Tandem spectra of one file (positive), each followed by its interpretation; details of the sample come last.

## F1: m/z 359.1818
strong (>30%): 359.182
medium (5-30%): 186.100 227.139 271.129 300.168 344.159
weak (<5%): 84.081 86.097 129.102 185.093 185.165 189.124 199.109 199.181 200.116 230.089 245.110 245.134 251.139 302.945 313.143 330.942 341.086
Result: By mass alone: 86.097 C5H12N+, 84.081 C5H10N+. Possible markers: 86.097 (leucine or isoleucine immonium). RT 2.2 min.

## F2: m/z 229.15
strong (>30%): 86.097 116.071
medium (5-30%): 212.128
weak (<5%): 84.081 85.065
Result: By mass alone: 86.097 C5H12N+. Possible markers: 86.097 (leucine or isoleucine immonium). RT 2.2 min.

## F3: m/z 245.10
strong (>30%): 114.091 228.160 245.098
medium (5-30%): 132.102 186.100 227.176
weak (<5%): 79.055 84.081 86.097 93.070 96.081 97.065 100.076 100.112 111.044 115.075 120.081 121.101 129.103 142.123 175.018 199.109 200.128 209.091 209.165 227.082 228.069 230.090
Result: By mass alone: 114.091 C6H12NO+, 96.081 C6H10N+, 86.097 C5H12N+. RT 2.2 min.

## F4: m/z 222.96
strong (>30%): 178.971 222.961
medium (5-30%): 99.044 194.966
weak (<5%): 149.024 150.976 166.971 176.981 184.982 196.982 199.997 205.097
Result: Reads as inorganic or metal-containing ion. (p = 0.80). RT 2.2 min.

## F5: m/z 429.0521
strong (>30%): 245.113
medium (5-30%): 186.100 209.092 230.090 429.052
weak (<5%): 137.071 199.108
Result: Unassigned. RT 2.2 min.

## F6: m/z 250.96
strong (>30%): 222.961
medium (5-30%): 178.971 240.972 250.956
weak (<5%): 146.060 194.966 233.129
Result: Reads as inorganic or metal-containing ion. (p = 0.80). RT 2.2 min.

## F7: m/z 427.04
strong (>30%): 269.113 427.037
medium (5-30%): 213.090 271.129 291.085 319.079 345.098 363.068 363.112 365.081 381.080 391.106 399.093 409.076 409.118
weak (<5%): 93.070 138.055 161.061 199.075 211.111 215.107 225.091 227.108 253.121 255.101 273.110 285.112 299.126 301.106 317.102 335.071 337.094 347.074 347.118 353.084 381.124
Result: By mass alone: 138.055 C7H8NO2+, 93.070 C7H9+. RT 2.3 min.

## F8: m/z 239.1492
strong (>30%): 89.060 133.086
medium (5-30%): 221.129
weak (<5%): 107.070 126.092 151.097 165.103 177.114 193.098 195.125 203.119 221.096
Result: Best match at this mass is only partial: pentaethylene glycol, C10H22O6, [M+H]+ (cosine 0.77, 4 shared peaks). By mass alone: 133.086 C6H13O3+, 89.060 C4H9O2+. Possible markers: 133.086 (polyethylene glycol unit), 89.060 (polyethylene glycol unit). RT 2.3 min.

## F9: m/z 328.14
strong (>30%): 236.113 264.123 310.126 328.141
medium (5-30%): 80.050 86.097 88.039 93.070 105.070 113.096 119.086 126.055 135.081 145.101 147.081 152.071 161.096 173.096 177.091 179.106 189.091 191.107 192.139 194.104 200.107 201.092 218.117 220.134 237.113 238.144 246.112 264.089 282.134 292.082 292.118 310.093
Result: By mass alone: 152.071 C8H10NO2+, 126.055 C6H8NO2+, 119.086 C9H11+, 105.070 C8H9+, 93.070 C7H9+, 88.039 C3H6NO2+, 86.097 C5H12N+, 80.050 C5H6N+. RT 2.3 min.

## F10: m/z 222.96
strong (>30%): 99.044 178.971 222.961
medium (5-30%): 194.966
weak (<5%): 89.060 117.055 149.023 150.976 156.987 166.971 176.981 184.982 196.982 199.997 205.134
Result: Reads as inorganic or metal-containing ion. (p = 0.80). RT 2.3 min.

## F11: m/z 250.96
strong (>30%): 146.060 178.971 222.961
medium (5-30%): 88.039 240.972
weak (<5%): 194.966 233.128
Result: Reads as inorganic or metal-containing ion. (p = 0.80). RT 2.3 min.

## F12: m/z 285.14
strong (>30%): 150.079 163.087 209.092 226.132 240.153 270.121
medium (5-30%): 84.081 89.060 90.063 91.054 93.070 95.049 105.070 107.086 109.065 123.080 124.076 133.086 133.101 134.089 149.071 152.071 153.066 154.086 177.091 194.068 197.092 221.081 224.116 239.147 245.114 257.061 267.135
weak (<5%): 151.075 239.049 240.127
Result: By mass alone: 153.066 C7H9N2O2+, 152.071 C8H10NO2+, 133.101 C10H13+, 107.086 C8H11+, 105.070 C8H9+, 93.070 C7H9+, 91.054 C7H7+, 84.081 C5H10N+. RT 2.3 min.

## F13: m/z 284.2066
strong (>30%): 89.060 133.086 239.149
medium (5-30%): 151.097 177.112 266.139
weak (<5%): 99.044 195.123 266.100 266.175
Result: No annotation. RT 2.4 min.

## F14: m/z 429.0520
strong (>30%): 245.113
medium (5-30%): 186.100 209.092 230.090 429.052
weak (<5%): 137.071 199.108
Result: Not annotated. RT 2.4 min.

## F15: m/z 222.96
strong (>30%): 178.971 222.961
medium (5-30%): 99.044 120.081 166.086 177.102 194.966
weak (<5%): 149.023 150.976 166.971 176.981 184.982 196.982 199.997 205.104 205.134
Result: Reads as inorganic or metal-containing ion. (p = 0.80). RT 2.4 min.

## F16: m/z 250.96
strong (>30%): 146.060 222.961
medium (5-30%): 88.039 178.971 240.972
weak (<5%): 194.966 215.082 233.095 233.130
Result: Reads as inorganic or metal-containing ion. (p = 0.80). RT 2.4 min.

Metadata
Source given for the study: Pseudonitzschia
Instrument: Q-Exactive
Preparation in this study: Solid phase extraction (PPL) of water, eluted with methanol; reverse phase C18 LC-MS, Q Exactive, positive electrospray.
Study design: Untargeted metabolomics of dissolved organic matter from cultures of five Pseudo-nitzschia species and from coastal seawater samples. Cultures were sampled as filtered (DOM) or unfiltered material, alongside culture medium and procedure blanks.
Sample metadata: material: coastal seawater dissolved organic matter; extract: unfiltered; setting: coastal seawater site
Study: Pseudonitzschia Metabolomes
